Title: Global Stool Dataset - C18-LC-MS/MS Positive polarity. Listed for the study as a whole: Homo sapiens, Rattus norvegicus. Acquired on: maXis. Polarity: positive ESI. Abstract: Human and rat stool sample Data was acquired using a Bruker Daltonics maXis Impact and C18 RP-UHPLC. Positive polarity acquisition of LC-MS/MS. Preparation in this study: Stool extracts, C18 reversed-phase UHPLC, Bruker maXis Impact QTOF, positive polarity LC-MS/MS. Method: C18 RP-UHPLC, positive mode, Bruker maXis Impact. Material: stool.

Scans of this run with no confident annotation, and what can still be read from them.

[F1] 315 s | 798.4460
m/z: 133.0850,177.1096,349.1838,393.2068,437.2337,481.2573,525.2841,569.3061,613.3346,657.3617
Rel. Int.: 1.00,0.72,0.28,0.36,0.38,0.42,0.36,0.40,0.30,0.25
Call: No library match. No confident formula.

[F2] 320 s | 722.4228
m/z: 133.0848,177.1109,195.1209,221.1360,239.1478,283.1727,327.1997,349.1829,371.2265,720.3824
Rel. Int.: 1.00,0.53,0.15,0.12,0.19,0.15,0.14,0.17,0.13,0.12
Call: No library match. No confident formula.

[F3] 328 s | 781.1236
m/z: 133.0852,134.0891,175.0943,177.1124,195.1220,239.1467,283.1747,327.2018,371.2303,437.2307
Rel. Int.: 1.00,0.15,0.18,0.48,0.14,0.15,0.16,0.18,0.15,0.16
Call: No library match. No confident formula.

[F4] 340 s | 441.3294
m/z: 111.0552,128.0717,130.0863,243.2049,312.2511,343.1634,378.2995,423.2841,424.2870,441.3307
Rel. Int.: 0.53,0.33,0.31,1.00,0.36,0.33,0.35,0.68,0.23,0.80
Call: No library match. No confident formula. Fragments with one fitting formula: 130.0863 C6H12NO2+, 111.0552 C5H7N2O+.

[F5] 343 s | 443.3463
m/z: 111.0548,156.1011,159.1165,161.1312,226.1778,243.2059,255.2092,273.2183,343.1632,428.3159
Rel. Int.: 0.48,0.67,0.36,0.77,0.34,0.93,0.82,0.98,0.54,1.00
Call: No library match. No confident formula. Fragments with one fitting formula: 159.1165 C12H15+, 111.0548 C5H7N2O+.

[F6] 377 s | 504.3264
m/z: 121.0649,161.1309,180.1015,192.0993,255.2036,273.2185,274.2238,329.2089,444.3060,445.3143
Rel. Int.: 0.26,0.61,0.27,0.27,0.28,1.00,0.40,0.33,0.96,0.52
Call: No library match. No confident formula. Mass differences fit C2H4O2 to 444.3060. Fragments with one fitting formula: 121.0649 C8H9O+.

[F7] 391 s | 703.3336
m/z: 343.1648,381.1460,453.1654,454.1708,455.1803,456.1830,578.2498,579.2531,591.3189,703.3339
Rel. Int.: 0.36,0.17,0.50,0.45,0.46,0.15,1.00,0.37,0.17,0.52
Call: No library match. Ranked ion formulas (unconfirmed): C38H47N4O9+, score 0.12.

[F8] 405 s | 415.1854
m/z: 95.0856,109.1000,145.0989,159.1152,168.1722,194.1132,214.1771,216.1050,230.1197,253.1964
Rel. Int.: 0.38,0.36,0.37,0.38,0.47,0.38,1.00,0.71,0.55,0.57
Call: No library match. No confident formula. Fragments with one fitting formula: 95.0856 C7H11+.

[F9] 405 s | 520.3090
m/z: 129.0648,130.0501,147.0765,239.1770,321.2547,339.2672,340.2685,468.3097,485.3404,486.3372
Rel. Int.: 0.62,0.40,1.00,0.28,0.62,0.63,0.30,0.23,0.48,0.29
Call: Tentative composition C25H46NO10+. The call may need more than this one scan.

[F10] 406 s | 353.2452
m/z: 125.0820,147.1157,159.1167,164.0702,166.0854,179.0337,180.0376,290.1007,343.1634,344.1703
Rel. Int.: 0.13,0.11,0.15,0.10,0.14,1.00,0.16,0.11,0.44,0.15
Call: Composition C24H33O2+; not identified further. A better scan would help confirm this. Some main peaks are unassigned, so the spectrum may be mixed.

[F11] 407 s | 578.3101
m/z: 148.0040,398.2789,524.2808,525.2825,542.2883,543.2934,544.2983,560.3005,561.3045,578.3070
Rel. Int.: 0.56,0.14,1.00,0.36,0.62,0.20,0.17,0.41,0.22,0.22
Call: Ion C29H49NNaO7S+, likely [M+Na]+ of C29H49NO7S; structure open.
Candidates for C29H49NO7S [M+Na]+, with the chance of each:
  CC(=CCCC(C)C1CCC2C3C(O)CC4CC(O)CCC4(C)C3CC(O)C12C)C(=O)NCCS(=O)(=O)O (in silico), p=14%
  other, p=86%
Peak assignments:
  148.0040: C2H7NNaO3S+
  560.3005: C29H47NNaO6S+ loss of H2O
  561.3045: C29H48NNaO6S+•
  578.3070: C29H49NNaO7S+ precursor

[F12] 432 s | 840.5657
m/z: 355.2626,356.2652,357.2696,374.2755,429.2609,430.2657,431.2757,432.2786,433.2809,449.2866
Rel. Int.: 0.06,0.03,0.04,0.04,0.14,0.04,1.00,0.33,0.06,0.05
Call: Tentative composition C48H80NaO10+. What was isolated is the M+1 isotope of that ion.

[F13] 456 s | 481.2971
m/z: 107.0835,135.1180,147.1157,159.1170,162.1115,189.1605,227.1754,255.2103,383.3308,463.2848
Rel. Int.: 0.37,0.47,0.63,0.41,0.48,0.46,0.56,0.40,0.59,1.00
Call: Ion C27H45O5S+, likely [M+H-2H2O]+ of C27H48O7S; structure open.
Candidates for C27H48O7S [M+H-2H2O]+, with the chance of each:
  CC(CCCC(C)C1CCC2C3C(O)CC4CC(O)CCC4(C)C3CC(O)C12C)COS(=O)(=O)O (in silico), p=10%
  other, p=90%
Peak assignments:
  147.1157: C11H15+
  159.1170: C12H15+
  255.2103: C19H27+
  383.3308: C27H43O+ loss of H2O4S
  463.2848: C27H43O4S+ loss of H2O

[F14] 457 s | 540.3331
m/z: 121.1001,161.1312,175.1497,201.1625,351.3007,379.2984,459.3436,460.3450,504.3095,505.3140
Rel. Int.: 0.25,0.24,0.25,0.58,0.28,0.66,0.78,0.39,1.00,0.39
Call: Tentative composition C29H50NO6S+. The call may need more than this one scan.
Candidates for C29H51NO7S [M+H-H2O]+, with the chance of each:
  CC(CCCC(C)C1CCC2C3C(O)CC4CC(O)CCC4(C)C3CC(O)C12C)C(=O)NCCS(=O)(=O)O, p=16%
  other, p=84%
Peak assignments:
  121.1001: C9H13+
  161.1312: C12H17+
  175.1497: C10H23S+
  201.1625: C15H21+
  379.2984: C27H39O+
  459.3436: C29H47O4+ loss of H3NO2S
  504.3095: C29H46NO4S+ loss of 2 H2O

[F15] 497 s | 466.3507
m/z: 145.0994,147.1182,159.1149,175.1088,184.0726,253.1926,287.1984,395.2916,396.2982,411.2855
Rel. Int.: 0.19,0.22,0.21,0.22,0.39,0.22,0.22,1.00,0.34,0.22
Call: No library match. No confident formula.

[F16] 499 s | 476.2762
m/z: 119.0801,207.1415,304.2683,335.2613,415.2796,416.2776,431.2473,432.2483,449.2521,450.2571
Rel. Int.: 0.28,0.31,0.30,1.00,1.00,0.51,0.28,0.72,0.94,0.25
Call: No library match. No confident formula. Fragments with one fitting formula: 119.0801 C4H11N2O2+.

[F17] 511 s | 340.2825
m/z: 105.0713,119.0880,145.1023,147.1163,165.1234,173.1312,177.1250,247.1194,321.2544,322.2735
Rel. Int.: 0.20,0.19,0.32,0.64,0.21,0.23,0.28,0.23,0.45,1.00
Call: Tentative composition C20H38NO3+. Some main peaks are unassigned, so the spectrum may be mixed.

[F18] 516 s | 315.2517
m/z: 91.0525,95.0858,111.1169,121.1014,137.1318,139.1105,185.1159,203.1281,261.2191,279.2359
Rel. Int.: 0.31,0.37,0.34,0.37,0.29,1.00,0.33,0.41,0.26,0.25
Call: Composition C18H35O4+; not identified further. Some main peaks are unassigned, so the spectrum may be mixed.

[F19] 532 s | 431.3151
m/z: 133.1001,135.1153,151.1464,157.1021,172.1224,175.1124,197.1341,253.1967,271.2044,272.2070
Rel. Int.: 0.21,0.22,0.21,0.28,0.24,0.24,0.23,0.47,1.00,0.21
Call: Composition C27H43O4+; not identified further.

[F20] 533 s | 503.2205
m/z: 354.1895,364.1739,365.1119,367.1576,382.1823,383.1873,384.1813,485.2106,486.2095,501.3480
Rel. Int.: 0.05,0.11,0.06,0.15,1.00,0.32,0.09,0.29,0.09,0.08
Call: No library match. Ranked ion formulas (unconfirmed): C26H35N2O6S+, score 0.28. Mass differences fit H2O to 485.2106.

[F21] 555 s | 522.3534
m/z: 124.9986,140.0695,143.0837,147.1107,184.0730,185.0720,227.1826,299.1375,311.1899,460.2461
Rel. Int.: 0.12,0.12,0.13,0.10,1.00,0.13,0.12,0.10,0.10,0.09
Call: Tentative composition C26H53NO7P+.
Peak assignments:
  124.9986: C2H6O4P+
  140.0695: C7H10NO2+
  184.0730: C5H15NO4P+

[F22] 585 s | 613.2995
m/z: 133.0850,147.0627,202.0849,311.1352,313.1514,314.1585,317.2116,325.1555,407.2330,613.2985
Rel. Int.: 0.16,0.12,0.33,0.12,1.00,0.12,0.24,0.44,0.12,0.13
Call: Tentative composition C33H42N4NaO6+. A better scan would help confirm this.
Peak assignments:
  147.0627: C5H8N4Na+
  202.0849: C12H12NO2+
  317.2116: C20H29O3+
  613.2985: C33H42N4NaO6+ precursor

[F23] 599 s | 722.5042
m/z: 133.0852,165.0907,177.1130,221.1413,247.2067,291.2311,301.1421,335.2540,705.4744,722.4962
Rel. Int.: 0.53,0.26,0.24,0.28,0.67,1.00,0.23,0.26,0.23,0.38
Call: Tentative composition C37H72NO12+.
Peak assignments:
  133.0852: C6H13O3+
  165.0907: C10H13O2+
  177.1130: C11H15NO+•
  221.1413: C13H19NO2+•
  291.2311: C19H31O2+
  301.1421: C18H21O4+
  705.4744: C37H69O12+ loss of NH3
  722.4962: C37H72NO12+ precursor

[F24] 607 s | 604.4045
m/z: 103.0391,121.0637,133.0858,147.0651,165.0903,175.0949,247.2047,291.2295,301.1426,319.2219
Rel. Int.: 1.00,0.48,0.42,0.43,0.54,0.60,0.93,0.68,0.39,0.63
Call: Tentative composition C31H58NO10+.
Peak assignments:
  103.0391: C4H7O3+
  121.0637: C8H9O+
  133.0858: C6H13O3+
  147.0651: C6H11O4+
  165.0903: C10H13O2+
  175.0949: C8H15O4+
  247.2047: C17H27O+
  291.2295: C19H31O2+
  301.1426: C18H21O4+

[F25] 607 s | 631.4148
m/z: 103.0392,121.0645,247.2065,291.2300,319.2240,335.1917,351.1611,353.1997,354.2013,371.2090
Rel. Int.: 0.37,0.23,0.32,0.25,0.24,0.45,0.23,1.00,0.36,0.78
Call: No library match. No confident formula. Fragments with one fitting formula: 103.0392 C4H7O3+.
